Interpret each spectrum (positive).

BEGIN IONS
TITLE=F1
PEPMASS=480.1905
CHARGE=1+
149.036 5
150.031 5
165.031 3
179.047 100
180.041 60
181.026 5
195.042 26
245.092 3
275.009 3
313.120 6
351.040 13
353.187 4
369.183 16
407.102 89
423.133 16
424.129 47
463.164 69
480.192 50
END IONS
Precursor loses NH3 to 463.164, C4H8 to 424.129. Observed at 222 s.

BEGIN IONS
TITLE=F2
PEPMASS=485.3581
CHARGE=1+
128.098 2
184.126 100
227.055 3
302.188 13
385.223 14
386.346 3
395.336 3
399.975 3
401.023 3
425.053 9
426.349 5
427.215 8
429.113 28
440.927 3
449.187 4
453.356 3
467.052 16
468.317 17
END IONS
Composition C26H49N2O6+; not identified further. This scan alone may not settle the call. Observed at 215 s.

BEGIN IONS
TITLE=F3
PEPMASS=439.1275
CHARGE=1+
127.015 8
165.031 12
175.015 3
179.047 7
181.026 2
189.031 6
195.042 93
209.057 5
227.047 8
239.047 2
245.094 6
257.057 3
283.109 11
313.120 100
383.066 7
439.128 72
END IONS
Candidate ion formulas, none certain: C17H29O9P2+, score 0.30; C22H25NaO6P+, score 0.10. Observed at 233 s.

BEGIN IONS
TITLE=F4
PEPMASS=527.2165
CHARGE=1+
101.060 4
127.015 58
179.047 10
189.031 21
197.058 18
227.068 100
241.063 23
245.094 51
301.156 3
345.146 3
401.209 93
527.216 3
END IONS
Likely formula C22H40O10P2 ([M+H]+, ion C22H41O10P2+). Observed at 216 s.
Peaks: m/z 527.216 C22H41O10P2+ (precursor); m/z 401.209 C20H34O6P+; m/z 245.094 C11H18O4P+; m/z 241.063 C11H14O4P+; m/z 227.068 C7H16O6P+; m/z 197.058 C6H14O5P+; m/z 189.031 C7H10O4P+; m/z 179.047 C6H12O4P+; m/z 127.015 C2H8O4P+
Candidates for C22H40O10P2 [M+H]+, with the chance of each: COP(=O)(OC)OCC(CO)(CO)COP(=O)(OC)Oc1ccc(C(C)(C)C)cc1C(C)(C)C (in silico) 0.14; not listed 0.86

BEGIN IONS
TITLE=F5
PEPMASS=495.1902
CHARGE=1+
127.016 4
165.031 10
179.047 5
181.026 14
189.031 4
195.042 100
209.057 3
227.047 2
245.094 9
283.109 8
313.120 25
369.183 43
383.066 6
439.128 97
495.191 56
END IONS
Candidate ion formulas, none certain: C21H37O9P2+, score 0.61. If right, neutral C21H36O9P2, [M+H]+. If C21H37O9P2+: fragments: 439.128 C17H29O9P2+, 383.066 C13H21O9P2+, 369.183 C19H30O5P+, 313.120 C15H22O5P+, 283.109 C14H20O4P+, 245.094 C11H18O4P+, 195.042 C6H12O5P+, 181.026 C5H10O5P+, 179.047 C6H12O4P+, 165.031 C5H10O4P+, 127.016 C2H8O4P+. Precursor loses C4H8 to 439.128. Observed at 238 s.

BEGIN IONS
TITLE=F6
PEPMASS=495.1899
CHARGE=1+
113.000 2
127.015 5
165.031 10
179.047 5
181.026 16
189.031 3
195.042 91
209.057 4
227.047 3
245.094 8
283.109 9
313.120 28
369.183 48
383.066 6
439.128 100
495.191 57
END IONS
Candidate ion formulas, none certain: C21H37O9P2+, score 0.86. If right, neutral C21H36O9P2, [M+H]+. If C21H37O9P2+: peaks explained: 439.128 C17H29O9P2+, 383.066 C13H21O9P2+, 369.183 C19H30O5P+, 313.120 C15H22O5P+, 283.109 C14H20O4P+, 245.094 C11H18O4P+, 195.042 C6H12O5P+, 181.026 C5H10O5P+, 179.047 C6H12O4P+, 165.031 C5H10O4P+, 127.015 C2H8O4P+. Precursor loses C4H8 to 439.128. Observed at 264 s.

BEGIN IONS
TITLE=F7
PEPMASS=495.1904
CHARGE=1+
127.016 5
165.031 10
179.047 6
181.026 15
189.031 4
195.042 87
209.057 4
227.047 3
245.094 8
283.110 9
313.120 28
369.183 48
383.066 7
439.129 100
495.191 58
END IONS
Candidate ion formulas, none certain: C21H37O9P2+, score 0.52. If right, neutral C21H36O9P2, [M+H]+. If C21H37O9P2+: fragments: 439.129 C17H29O9P2+, 383.066 C13H21O9P2+, 369.183 C19H30O5P+, 313.120 C15H22O5P+, 283.110 C14H20O4P+, 245.094 C11H18O4P+, 195.042 C6H12O5P+, 181.026 C5H10O5P+, 179.047 C6H12O4P+, 165.031 C5H10O4P+, 127.016 C2H8O4P+. Precursor loses C4H8 to 439.129. Observed at 230 s.

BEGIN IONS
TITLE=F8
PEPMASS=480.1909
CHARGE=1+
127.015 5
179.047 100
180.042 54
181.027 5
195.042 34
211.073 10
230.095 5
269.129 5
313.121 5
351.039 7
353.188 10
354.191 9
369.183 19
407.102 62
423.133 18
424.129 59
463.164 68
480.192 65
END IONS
Precursor loses NH3 to 463.164, C4H8 to 424.129. Observed at 231 s.

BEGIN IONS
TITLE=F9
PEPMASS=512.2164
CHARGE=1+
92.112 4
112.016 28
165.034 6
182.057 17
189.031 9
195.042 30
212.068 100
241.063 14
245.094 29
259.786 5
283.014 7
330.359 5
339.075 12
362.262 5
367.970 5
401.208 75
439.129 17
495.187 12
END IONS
Candidate ion formulas, none certain: C21H40NO9P2+, score 0.77. If C21H40NO9P2+: fragments: 439.129 C17H29O9P2+, 401.208 C20H34O6P+, 339.075 C12H21O7P2+, 245.094 C11H18O4P+, 241.063 C11H14O4P+, 212.068 C6H15NO5P+, 195.042 C6H12O5P+, 189.031 C7H10O4P+, 182.057 C5H13NO4P+, 112.016 CH7NO3P+. Observed at 249 s.

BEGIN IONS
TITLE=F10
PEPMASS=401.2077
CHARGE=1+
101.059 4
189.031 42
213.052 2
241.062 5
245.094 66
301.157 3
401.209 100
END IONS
Candidate ion formulas, none certain: C20H34O6P+, score 0.59; C25H30NaO3+, score 0.10. If C20H34O6P+: assigned ions: 245.094 C11H18O4P+, 241.062 C11H14O4P+, 189.031 C7H10O4P+, 101.059 C5H9O2+. Observed at 269 s.

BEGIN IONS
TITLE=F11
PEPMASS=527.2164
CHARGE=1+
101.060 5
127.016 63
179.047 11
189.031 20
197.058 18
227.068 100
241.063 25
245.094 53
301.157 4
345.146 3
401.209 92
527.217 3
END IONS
Likely formula C22H40O10P2 ([M+H]+, ion C22H41O10P2+). Observed at 235 s.
Peaks: m/z 527.217 C22H41O10P2+ (precursor); m/z 401.209 C20H34O6P+; m/z 245.094 C11H18O4P+; m/z 241.063 C11H14O4P+; m/z 227.068 C7H16O6P+; m/z 197.058 C6H14O5P+; m/z 189.031 C7H10O4P+; m/z 179.047 C6H12O4P+; m/z 127.016 C2H8O4P+; m/z 101.060 C5H9O2+
Candidates for C22H40O10P2 [M+H]+, with the chance of each: COP(=O)(OC)OCC(CO)(CO)COP(=O)(OC)Oc1ccc(C(C)(C)C)cc1C(C)(C)C (in silico) 0.14; not listed 0.86

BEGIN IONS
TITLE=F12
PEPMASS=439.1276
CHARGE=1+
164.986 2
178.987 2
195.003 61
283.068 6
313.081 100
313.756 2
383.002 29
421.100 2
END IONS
Candidate ion formulas, none certain: C18H23N4O7S+, score 0.24. Observed at 225 s.

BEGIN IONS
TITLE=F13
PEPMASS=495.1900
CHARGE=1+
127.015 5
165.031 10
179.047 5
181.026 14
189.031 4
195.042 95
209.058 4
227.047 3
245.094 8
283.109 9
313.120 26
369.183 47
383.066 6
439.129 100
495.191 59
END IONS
Candidate ion formulas, none certain: C21H37O9P2+, score 0.83. If right, neutral C21H36O9P2, [M+H]+. If C21H37O9P2+: assigned ions: 439.129 C17H29O9P2+, 383.066 C13H21O9P2+, 369.183 C19H30O5P+, 313.120 C15H22O5P+, 283.109 C14H20O4P+, 245.094 C11H18O4P+, 195.042 C6H12O5P+, 181.026 C5H10O5P+, 179.047 C6H12O4P+, 165.031 C5H10O4P+, 127.015 C2H8O4P+. Precursor loses C4H8 to 439.129. Observed at 247 s.

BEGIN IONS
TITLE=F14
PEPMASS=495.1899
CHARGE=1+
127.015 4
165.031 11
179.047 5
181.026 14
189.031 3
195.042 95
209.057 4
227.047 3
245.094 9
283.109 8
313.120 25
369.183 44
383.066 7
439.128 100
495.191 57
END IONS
Candidate ion formulas, none certain: C21H37O9P2+, score 0.83. If right, neutral C21H36O9P2, [M+H]+. If C21H37O9P2+: fragments: 439.128 C17H29O9P2+, 383.066 C13H21O9P2+, 369.183 C19H30O5P+, 313.120 C15H22O5P+, 283.109 C14H20O4P+, 245.094 C11H18O4P+, 195.042 C6H12O5P+, 181.026 C5H10O5P+, 179.047 C6H12O4P+, 165.031 C5H10O4P+, 127.015 C2H8O4P+. Precursor loses C4H8 to 439.128. Observed at 256 s.

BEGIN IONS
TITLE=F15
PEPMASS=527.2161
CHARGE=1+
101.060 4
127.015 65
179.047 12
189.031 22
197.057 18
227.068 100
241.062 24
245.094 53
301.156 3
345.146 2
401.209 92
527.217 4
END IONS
Likely formula C22H40O10P2 ([M+H]+, ion C22H41O10P2+). Observed at 257 s.
Peaks: m/z 527.217 C22H41O10P2+ (precursor); m/z 401.209 C20H34O6P+; m/z 245.094 C11H18O4P+; m/z 241.062 C11H14O4P+; m/z 227.068 C7H16O6P+; m/z 197.057 C6H14O5P+; m/z 189.031 C7H10O4P+; m/z 179.047 C6H12O4P+; m/z 127.015 C2H8O4P+
Candidates for C22H40O10P2 [M+H]+, with the chance of each: COP(=O)(OC)OCC(CO)(CO)COP(=O)(OC)Oc1ccc(C(C)(C)C)cc1C(C)(C)C (in silico) 0.14; not listed 0.86

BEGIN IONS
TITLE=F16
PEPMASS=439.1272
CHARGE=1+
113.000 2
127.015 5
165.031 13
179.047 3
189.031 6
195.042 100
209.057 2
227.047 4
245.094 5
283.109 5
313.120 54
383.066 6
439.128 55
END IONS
Candidate ion formulas, none certain: C17H29O9P2+, score 0.56; C22H25NaO6P+, score 0.29. If right, neutral C17H28O9P2, [M+H]+. If C17H29O9P2+: fragment formulas: 383.066 C13H21O9P2+, 313.120 C15H22O5P+, 283.109 C14H20O4P+, 245.094 C11H18O4P+, 227.047 C10H12O4P+, 195.042 C6H12O5P+, 189.031 C7H10O4P+, 165.031 C5H10O4P+, 127.015 C2H8O4P+. Observed at 276 s.

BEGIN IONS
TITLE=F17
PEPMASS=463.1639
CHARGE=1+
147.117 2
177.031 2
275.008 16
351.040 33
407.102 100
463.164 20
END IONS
Candidate ion formulas, none certain: C20H33O8P2+, score 0.16. Precursor loses C4H8 to 407.102. Observed at 265 s.

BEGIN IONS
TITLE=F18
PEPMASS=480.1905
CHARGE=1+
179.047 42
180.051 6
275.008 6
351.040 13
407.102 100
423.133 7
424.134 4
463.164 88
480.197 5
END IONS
Precursor loses NH3 to 463.164. Observed at 267 s.

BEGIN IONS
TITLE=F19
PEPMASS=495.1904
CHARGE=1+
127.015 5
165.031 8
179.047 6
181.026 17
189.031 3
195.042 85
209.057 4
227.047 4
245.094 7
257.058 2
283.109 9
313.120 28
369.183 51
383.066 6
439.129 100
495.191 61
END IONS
Candidate ion formulas, none certain: C21H37O9P2+, score 0.45. Precursor loses C4H8 to 439.129. Observed at 212 s.

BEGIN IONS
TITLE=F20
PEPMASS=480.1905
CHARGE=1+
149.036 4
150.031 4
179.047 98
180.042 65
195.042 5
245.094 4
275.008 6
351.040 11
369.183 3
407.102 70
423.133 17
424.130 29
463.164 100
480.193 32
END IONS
Precursor loses NH3 to 463.164, C4H8 to 424.130. Observed at 250 s.

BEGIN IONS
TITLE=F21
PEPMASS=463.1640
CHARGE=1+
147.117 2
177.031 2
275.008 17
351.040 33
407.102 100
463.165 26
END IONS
Candidate ion formulas, none certain: C20H33O8P2+, score 0.16. Precursor loses C4H8 to 407.102. Observed at 257 s.

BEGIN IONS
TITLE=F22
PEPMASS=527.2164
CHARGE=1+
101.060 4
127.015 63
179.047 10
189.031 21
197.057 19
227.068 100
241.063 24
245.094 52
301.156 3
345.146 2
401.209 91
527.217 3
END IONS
Likely formula C22H40O10P2 ([M+H]+, ion C22H41O10P2+). Observed at 227 s.
Peaks: m/z 527.217 C22H41O10P2+ (precursor); m/z 401.209 C20H34O6P+; m/z 245.094 C11H18O4P+; m/z 241.063 C11H14O4P+; m/z 227.068 C7H16O6P+; m/z 197.057 C6H14O5P+; m/z 189.031 C7H10O4P+; m/z 179.047 C6H12O4P+; m/z 127.015 C2H8O4P+; m/z 101.060 C5H9O2+
Candidates for C22H40O10P2 [M+H]+, with the chance of each: COP(=O)(OC)OCC(CO)(CO)COP(=O)(OC)Oc1ccc(C(C)(C)C)cc1C(C)(C)C (in silico) 0.14; not listed 0.86

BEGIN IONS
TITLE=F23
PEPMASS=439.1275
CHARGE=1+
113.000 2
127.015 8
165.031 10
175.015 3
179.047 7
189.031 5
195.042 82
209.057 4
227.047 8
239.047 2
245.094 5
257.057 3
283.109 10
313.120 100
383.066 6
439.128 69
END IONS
Candidate ion formulas, none certain: C17H29O9P2+, score 0.40; C22H25NaO6P+, score 0.19. Observed at 267 s.

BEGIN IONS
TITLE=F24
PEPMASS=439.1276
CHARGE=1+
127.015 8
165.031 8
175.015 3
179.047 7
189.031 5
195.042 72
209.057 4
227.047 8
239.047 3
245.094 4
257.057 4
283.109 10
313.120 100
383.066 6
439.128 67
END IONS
Candidate ion formulas, none certain: C17H29O9P2+, score 0.24. Observed at 224 s.

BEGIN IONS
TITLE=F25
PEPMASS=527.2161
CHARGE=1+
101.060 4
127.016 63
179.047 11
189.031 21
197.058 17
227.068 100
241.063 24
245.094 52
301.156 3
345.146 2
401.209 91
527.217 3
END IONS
Likely formula C22H40O10P2 ([M+H]+, ion C22H41O10P2+). Observed at 248 s.
Peaks: m/z 527.217 C22H41O10P2+ (precursor); m/z 401.209 C20H34O6P+; m/z 245.094 C11H18O4P+; m/z 241.063 C11H14O4P+; m/z 227.068 C7H16O6P+; m/z 197.058 C6H14O5P+; m/z 189.031 C7H10O4P+; m/z 179.047 C6H12O4P+; m/z 127.016 C2H8O4P+; m/z 101.060 C5H9O2+
Candidates for C22H40O10P2 [M+H]+, with the chance of each: COP(=O)(OC)OCC(CO)(CO)COP(=O)(OC)Oc1ccc(C(C)(C)C)cc1C(C)(C)C (in silico) 0.14; not listed 0.86

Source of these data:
Instrument: LTQ Velos ETD
Preparation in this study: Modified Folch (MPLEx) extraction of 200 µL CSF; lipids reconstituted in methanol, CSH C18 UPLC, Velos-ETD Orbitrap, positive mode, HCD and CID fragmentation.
Run type: pooled QC
Method: lipidomics LC-MS/MS positive mode
Project: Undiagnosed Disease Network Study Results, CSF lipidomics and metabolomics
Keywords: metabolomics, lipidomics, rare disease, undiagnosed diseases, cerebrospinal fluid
